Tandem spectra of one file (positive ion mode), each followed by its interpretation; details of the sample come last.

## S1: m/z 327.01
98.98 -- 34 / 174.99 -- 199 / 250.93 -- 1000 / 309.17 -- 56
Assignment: Reads as inorganic or metal-containing ion. This scan alone may not settle the call. tR 36.5 min. Collision energy 35.

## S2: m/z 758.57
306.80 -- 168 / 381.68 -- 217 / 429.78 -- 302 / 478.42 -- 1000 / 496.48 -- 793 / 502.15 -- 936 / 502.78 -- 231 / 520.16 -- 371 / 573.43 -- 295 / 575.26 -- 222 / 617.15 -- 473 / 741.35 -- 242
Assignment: Ion formula probably C42H81NO8P+. This scan alone may not settle the call. tR 36.5 min. Collision energy 35.

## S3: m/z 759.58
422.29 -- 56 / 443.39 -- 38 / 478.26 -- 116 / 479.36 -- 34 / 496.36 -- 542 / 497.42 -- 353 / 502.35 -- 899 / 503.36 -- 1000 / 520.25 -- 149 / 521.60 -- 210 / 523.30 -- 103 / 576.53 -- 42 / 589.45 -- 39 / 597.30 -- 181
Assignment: Ion formula probably C42H81NO8P+. What was isolated is the M+1 isotope of that ion. tR 36.5 min. Collision energy 35.

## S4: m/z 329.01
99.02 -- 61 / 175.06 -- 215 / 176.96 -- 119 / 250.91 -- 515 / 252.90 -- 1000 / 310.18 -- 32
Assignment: Reads as inorganic or metal-containing ion. tR 36.5 min. Collision energy 35.

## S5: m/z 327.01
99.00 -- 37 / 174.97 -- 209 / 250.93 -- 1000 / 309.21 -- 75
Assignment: Reads as inorganic or metal-containing ion. This scan alone may not settle the call. tR 36.5 min. Collision energy 35.

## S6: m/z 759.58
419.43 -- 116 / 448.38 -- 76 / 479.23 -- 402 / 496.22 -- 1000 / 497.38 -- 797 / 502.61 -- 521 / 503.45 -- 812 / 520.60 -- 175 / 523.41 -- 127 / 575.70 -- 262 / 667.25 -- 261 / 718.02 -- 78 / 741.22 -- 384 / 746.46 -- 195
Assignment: Ion formula probably C42H81NO8P+. What was isolated is the M+1 isotope of that ion. tR 36.5 min. Collision energy 35.

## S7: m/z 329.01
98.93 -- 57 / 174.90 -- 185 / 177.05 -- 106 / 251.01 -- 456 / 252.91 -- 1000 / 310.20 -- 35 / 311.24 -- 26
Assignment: Reads as inorganic or metal-containing ion. This scan alone may not settle the call. tR 36.5 min. Collision energy 35.

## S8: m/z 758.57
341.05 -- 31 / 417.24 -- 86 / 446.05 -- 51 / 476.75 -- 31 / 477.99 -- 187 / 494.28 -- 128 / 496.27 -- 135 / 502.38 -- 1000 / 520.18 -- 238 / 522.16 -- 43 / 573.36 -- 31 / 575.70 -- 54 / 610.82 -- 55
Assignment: Ion formula probably C42H81NO8P+. tR 36.5 min. Collision energy 35.

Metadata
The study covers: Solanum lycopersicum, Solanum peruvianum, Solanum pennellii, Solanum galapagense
MS platform: LTQ-FT (Thermo Fisher Scientific)
This injection: tissue: fruit; cultivar: LA1408; organism: Solanum galapagense
Data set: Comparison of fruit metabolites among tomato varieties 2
